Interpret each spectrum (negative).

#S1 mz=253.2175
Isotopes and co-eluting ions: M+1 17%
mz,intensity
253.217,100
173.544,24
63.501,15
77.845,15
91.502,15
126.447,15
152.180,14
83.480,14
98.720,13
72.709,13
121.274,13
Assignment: Tentative composition C16H29O2-. A better scan would help confirm this. Some main peaks are unassigned, so the spectrum may be mixed. Retention 22.1 min. Collision energy 35.

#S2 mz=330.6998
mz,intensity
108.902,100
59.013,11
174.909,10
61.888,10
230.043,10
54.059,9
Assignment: Likely inorganic or metal-containing ion. (p = 0.65). Retention 22.0 min. Collision energy 35.

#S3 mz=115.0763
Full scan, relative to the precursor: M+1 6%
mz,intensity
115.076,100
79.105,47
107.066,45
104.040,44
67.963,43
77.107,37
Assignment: Tentative composition C6H11O2-. A better scan would help confirm this. Some main peaks are unassigned, so the spectrum may be mixed. Retention 22.1 min. Collision energy 35.

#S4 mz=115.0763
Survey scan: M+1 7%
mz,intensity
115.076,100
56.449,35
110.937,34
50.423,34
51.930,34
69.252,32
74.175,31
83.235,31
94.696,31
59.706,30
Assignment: Tentative composition C6H11O2-. A better scan would help confirm this. Some main peaks are unassigned, so the spectrum may be mixed. Retention 21.9 min. Collision energy 35.

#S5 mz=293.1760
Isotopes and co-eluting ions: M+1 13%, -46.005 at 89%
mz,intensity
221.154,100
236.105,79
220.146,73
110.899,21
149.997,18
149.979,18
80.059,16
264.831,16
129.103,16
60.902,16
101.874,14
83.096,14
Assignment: Ion formula C17H25O4-; adduct and structure open. A better scan would help confirm this. (p = 0.95). Retention 22.1 min. Collision energy 35.
Peak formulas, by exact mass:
- 220.146 C14H20O2-•
- 221.154 C14H21O2- (C3H4O2 lost)
- 236.105 C13H16O4-•

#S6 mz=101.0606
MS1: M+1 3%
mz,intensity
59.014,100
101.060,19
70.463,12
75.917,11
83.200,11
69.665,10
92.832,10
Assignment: Ion formula C5H9O2-; adduct and structure open. A better scan would help confirm this. (p = 0.98). Retention 22.0 min. Collision energy 35.
Peak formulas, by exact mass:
- 59.014 C2H3O2- (C3H6 lost)
- 101.060 C5H9O2- (precursor)

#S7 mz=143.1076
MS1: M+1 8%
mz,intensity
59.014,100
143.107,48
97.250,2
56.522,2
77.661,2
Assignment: Ion C8H15O2-, likely [M-H]- of C8H16O2; structure open. A better scan would help confirm this. (p = 0.72). Retention 21.9 min. Collision energy 35.
Peak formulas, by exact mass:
- 59.014 C2H3O2- (C6H12 lost)
- 143.107 C8H15O2- (precursor)
Chance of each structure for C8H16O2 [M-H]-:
- 22% Hexyl acetate, CCCCCCOC(C)=O
- 78% other

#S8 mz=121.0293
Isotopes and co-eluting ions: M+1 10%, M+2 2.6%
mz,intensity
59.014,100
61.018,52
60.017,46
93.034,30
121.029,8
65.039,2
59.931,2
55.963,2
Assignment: Ion C7H5O2-, likely [M-H]- of C7H6O2; structure open. Retention 22.0 min. Collision energy 35.

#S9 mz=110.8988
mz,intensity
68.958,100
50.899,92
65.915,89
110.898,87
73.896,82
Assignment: Likely inorganic or metal-containing ion. (p = 0.65). Retention 21.9 min. Collision energy 35.

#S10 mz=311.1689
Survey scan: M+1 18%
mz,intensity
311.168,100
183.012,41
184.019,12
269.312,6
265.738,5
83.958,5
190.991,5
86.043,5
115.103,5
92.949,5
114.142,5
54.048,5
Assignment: Tentative composition C17H27O3S-. (p = 0.55). Retention 21.9 min. Collision energy 35.
Peak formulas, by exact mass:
- 183.012 C8H7O3S-
- 184.019 C8H8O3S-•
- 311.168 C17H27O3S- (precursor)
Chance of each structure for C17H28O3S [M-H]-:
- 10% 4-undecan-3-ylbenzenesulfonic acid, CCCCCCCCC(CC)c1ccc(S(=O)(=O)O)cc1
- 4% 4-undecylbenzenesulfonic acid, CCCCCCCCCCCc1ccc(S(=O)(=O)O)cc1
- 3% C11-LAS, CCCCCCC(CCCC)c1ccc(S(=O)(=O)O)cc1
- 3% 4-undecan-2-ylbenzenesulfonic acid, CCCCCCCCCC(C)c1ccc(S(=O)(=O)O)cc1
- 80% other

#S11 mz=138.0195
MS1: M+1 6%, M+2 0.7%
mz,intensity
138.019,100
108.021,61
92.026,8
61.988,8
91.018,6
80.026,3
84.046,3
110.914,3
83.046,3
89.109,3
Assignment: Ion formula C6H4NO3-; adduct and structure open. Retention 22.1 min. Collision energy 35.

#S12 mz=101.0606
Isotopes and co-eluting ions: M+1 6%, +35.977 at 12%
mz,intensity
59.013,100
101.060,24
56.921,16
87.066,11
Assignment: Tentative composition C5H9O2-. (p = 0.68). Retention 22.1 min. Collision energy 35.
Peak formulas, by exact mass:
- 59.013 C2H3O2- (C3H6 lost)
- 101.060 C5H9O2- (precursor)

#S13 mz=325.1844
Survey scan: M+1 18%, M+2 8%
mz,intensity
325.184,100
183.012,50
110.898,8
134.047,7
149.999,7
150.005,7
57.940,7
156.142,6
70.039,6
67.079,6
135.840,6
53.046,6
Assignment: Tentative composition C18H29O3S-. A better scan would help confirm this. Retention 22.1 min. Collision energy 35.

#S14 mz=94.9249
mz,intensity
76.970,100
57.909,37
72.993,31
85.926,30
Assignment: Likely inorganic or metal-containing ion. (p = 0.65). Retention 22.1 min. Collision energy 35.

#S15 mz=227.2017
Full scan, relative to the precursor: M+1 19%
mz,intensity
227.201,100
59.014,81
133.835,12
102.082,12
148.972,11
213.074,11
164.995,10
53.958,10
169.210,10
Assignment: Ion C14H27O2-, likely [M-H]- of C14H28O2; structure open. (p = 0.89). Retention 21.9 min. Collision energy 35.
Peak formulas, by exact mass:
- 59.014 C2H3O2-
- 227.201 C14H27O2- (precursor)
Chance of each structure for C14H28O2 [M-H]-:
- 18% Dodecyl acetate, CCCCCCCCCCCCOC(C)=O
- 82% other

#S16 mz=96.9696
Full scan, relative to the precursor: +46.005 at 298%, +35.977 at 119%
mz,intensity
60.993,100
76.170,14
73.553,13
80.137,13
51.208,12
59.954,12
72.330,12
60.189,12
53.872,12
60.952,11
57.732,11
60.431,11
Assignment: Tentative composition CH2ClO3-. A better scan would help confirm this. Some main peaks are unassigned, so the spectrum may be mixed. Retention 22.0 min. Collision energy 35.

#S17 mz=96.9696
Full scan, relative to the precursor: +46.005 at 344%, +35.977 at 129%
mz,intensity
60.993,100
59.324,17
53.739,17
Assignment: Tentative composition CH2ClO3-. A better scan would help confirm this. (p = 0.88). Retention 22.1 min. Collision energy 35.
Peak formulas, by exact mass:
- 60.993 CHO3- (HCl lost)
Chance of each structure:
- 20% Carbonic acid, O=C(O)O as [M+Cl]-
- 9% chloromethanetriol, OC(O)(O)Cl as [M-H]-
- 71% other

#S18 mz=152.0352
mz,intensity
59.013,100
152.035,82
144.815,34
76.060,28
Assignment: Ion C7H6NO3-, likely [M-H]- of C7H7NO3; structure open. (p = 0.76). Retention 22.1 min. Collision energy 35.
Peak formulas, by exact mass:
- 59.013 C2H3O2- (C5H3NO lost)
- 152.035 C7H6NO3- (precursor)

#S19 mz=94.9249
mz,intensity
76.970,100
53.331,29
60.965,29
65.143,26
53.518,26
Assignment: Likely inorganic or metal-containing ion. A better scan would help confirm this. (p = 0.78). Retention 21.9 min. Collision energy 35.

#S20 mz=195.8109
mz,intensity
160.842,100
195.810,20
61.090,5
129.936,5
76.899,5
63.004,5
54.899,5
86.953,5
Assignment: Likely inorganic or metal-containing ion. (p = 0.65). Retention 22.0 min. Collision energy 35.

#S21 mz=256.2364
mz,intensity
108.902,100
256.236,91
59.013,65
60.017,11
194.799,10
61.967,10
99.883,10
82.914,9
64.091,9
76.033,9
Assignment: Ion formula C16H31O2-; adduct and structure open. The selected precursor is its M+1 isotope peak. The spectrum may be mixed. Retention 22.1 min. Collision energy 35.

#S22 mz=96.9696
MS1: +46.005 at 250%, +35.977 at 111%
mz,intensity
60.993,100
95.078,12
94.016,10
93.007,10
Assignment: Tentative composition CH2ClO3-. A better scan would help confirm this. (p = 0.77). Retention 21.9 min. Collision energy 35.
Peak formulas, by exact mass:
- 60.993 CHO3- (HCl lost)
Chance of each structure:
- 20% Carbonic acid, O=C(O)O as [M+Cl]-
- 6% chloromethanetriol, OC(O)(O)Cl as [M-H]-
- 74% other

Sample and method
Source: Vibrio cholerae
MS platform: Thermo Fusion Orbitrap
Study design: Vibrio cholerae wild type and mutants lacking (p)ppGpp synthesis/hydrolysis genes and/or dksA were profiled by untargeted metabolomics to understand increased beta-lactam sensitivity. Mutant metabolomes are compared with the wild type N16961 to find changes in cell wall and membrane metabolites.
Method: hilic neg
Strain: N16961 background
Material: bacterial cells
Genotype: wild type
Run details: sample source: Bacterial origin
Project: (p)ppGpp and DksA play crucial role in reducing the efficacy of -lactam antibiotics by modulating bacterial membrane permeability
